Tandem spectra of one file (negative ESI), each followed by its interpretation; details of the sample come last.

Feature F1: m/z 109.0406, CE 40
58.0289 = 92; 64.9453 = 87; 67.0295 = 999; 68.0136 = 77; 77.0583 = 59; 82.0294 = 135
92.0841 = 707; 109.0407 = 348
Mass differences fit HCN to 82.0294, C2H2O to 67.0295. Tentative composition C5H5N2O-. This scan alone may not settle the call. tR 14.3 min.

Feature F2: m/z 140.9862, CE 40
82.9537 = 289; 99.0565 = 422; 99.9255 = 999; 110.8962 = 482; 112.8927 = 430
Reads as inorganic or metal-containing ion. tR 14.3 min.

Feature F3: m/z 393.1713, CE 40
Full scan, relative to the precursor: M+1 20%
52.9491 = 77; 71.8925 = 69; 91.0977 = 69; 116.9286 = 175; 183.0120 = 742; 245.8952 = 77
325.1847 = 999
Likely formula C18H30O3S ([M-H+HCOONa]-, ion C19H30NaO5S-). This ion alone may not settle the call. tR 14.3 min.

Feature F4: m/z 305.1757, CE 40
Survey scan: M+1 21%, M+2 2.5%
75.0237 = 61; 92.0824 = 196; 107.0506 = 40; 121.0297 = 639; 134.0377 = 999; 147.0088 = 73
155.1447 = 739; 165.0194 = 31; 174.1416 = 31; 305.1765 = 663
Likely Decyl hydrogen phthalate, CCCCCCCCCCOC(=O)c1ccccc1C(=O)O or a close isomer (C18H26O4, [M-H]-). Class: Benzene and substituted derivatives. tR 14.5 min.
Possible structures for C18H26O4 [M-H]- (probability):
  7% Monoisodecyl phthalate, CC(C)CCCCCCCOC(=O)c1ccccc1C(=O)O
  7% Decyl hydrogen phthalate, CCCCCCCCCCOC(=O)c1ccccc1C(=O)O
  86% something else

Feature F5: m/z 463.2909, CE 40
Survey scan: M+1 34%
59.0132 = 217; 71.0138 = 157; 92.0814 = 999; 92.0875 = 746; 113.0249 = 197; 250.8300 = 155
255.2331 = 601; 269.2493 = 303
Formula: undetermined. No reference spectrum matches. tR 14.6 min.

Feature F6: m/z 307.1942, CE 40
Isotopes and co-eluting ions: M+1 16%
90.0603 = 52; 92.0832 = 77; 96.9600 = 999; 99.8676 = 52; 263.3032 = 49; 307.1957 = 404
Tentative formulas, best first: C15H31O4S-, score 0.09. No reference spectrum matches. tR 14.8 min.

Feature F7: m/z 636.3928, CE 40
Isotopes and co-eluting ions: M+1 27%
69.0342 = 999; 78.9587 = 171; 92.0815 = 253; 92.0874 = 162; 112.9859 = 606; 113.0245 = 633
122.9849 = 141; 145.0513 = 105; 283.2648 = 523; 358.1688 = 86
Formula: undetermined. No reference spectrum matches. tR 14.9 min.

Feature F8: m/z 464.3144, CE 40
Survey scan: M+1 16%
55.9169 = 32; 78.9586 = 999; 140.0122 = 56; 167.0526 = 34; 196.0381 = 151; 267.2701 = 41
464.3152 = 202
Likely formula C23H48NO6P ([M-H]-, ion C23H47NO6P-). tR 14.9 min.

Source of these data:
Sample origin: Canis lupus familiaris
MS platform: Thermo Q Exactive Orbitrap
Material: serum
Run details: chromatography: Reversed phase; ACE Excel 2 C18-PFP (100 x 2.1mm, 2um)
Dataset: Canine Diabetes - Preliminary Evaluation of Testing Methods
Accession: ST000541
